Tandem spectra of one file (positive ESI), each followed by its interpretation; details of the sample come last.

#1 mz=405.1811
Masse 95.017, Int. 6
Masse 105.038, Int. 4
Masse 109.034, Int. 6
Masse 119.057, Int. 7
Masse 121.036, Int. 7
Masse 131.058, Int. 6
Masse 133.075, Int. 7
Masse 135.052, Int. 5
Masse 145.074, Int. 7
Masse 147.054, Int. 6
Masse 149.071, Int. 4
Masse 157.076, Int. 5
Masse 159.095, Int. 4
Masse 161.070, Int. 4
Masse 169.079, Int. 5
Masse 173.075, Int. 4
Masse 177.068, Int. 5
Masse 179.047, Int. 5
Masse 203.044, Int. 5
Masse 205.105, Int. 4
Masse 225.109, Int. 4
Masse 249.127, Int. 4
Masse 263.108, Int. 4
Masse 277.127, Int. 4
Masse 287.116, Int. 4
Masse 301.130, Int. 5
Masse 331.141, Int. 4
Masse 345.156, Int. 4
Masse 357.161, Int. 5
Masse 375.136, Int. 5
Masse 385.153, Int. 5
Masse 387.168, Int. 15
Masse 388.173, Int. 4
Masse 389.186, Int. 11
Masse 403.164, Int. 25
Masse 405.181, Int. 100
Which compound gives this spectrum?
Best ion formula, uncertain: C24H25N2O4+. A better scan would help confirm this. Eluted at 30 s.

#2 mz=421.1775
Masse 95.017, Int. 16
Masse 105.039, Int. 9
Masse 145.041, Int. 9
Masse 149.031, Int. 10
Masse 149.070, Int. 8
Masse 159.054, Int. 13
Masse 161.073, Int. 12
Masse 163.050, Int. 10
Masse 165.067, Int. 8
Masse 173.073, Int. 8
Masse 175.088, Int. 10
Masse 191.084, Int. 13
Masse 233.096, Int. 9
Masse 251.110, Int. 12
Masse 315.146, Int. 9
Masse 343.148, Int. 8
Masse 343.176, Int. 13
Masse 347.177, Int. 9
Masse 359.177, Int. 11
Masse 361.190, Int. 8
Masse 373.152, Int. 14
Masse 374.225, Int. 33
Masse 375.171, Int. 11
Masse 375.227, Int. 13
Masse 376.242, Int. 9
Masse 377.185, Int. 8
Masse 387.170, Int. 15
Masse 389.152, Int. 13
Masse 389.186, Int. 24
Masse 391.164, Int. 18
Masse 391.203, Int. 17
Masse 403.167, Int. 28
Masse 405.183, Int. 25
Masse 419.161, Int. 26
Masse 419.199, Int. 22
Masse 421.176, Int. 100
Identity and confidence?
Best ion formula, uncertain: C24H25N2O5+. A better scan would help confirm this. Eluted at 31 s.

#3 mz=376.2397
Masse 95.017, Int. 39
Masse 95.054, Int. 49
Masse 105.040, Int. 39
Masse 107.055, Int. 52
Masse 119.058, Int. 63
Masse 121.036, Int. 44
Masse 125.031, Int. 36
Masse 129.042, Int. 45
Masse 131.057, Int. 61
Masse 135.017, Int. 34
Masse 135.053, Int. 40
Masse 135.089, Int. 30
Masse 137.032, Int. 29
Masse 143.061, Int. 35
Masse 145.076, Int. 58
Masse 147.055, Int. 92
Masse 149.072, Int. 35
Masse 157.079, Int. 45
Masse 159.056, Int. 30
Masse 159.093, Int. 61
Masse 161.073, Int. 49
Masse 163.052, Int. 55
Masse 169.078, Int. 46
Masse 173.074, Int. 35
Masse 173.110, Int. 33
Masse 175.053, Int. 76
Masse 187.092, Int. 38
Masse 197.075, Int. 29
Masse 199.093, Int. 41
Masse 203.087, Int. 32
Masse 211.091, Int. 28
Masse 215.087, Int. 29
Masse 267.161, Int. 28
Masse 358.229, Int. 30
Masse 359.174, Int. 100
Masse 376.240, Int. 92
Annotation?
Losses from the precursor: H2O to 358.229. Low-mass fragments fit 143.061 C9H7N2+. No formula scored well. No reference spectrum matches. Eluted at 31 s.

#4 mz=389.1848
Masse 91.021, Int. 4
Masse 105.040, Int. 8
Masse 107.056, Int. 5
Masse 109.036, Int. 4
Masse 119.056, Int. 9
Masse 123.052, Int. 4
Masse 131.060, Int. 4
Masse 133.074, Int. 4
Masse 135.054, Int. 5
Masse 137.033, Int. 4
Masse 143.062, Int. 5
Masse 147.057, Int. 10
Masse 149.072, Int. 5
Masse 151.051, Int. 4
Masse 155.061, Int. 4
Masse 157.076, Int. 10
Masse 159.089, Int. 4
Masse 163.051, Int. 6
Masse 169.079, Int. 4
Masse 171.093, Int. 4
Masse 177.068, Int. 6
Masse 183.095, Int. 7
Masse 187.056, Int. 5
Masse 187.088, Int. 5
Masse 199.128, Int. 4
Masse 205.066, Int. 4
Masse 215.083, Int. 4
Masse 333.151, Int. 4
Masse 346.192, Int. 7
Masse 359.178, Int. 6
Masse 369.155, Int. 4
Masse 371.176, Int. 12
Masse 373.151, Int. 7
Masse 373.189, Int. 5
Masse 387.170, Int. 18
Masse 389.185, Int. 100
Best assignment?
No formula scored well. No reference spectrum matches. Eluted at 32 s.

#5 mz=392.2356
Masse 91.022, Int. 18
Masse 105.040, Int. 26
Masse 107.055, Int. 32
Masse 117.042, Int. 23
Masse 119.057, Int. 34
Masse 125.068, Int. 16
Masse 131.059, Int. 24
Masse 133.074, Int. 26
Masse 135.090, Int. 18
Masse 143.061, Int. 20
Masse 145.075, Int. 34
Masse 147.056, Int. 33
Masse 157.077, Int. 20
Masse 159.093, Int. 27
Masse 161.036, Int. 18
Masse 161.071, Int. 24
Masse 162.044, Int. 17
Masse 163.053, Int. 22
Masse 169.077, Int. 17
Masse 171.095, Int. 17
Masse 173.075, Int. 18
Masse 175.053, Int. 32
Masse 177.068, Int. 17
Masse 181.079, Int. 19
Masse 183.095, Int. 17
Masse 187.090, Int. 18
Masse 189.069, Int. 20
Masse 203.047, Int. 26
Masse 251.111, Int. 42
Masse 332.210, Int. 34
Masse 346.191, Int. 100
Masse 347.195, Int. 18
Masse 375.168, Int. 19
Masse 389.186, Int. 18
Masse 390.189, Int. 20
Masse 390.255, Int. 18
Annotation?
No formula scored well. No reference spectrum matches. Eluted at 33 s.

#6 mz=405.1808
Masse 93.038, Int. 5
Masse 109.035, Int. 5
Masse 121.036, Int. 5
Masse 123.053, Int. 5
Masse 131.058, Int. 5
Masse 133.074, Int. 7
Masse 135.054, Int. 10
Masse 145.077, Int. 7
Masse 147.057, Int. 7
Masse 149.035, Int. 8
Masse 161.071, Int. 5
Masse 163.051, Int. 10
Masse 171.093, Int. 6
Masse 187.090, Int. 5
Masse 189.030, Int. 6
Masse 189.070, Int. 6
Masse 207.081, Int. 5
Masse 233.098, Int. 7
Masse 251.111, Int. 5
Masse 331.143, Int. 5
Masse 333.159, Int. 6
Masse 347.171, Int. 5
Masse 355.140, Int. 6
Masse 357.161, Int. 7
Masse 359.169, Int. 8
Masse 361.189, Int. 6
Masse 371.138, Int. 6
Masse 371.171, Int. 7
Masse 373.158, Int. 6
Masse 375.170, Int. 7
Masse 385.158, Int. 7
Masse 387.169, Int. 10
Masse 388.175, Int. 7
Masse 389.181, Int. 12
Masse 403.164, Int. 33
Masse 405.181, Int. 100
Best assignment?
Best ion formula, uncertain: C24H25N2O4+. A better scan would help confirm this. Eluted at 33 s.

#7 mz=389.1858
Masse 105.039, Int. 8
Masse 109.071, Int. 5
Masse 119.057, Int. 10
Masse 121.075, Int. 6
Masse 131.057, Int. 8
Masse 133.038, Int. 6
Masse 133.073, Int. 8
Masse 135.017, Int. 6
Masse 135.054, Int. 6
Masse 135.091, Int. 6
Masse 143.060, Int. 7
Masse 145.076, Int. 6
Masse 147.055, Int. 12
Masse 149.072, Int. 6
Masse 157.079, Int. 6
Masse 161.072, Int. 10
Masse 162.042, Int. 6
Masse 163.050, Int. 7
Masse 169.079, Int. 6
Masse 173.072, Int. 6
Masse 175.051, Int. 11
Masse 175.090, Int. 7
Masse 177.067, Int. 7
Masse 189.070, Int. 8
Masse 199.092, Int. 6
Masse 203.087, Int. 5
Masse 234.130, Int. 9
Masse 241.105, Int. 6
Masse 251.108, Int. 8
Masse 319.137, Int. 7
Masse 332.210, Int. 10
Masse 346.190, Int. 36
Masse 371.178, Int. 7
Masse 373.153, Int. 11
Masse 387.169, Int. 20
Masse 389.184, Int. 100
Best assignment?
Best ion formula, uncertain: C24H25N2O3+. Possibly formed in the source. Eluted at 34 s.

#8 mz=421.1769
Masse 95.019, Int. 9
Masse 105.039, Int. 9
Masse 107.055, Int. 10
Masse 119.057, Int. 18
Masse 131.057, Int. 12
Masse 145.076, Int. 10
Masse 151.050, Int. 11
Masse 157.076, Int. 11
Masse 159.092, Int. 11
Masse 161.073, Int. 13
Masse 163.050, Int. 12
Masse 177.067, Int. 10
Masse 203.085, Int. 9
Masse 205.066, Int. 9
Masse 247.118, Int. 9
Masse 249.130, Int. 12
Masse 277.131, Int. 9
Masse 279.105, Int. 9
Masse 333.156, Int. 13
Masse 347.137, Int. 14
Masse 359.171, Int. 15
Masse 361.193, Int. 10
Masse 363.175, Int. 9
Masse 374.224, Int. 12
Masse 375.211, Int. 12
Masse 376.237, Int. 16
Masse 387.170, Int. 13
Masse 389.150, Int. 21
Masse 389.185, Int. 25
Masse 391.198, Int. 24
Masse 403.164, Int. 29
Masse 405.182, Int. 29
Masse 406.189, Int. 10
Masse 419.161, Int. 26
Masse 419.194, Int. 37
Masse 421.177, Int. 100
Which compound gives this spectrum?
Best ion formula, uncertain: C24H25N2O5+. A better scan would help confirm this. Eluted at 36 s.

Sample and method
Sample origin: Sarcophyton glaucum
Instrument: maXis
Study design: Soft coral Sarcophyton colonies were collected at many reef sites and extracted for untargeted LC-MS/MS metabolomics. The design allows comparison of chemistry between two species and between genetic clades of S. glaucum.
Method: C18 reverse phase, ESI positive, maXis
Genotype: clade D
Extract: dichloromethane-methanol (1:1)
Latitude and longitude as deposited: 7.54 N, 134.47 E
Material: soft coral tissue, dried
Dataset: Sarcophyton coral samples from Palau
Keywords: coral
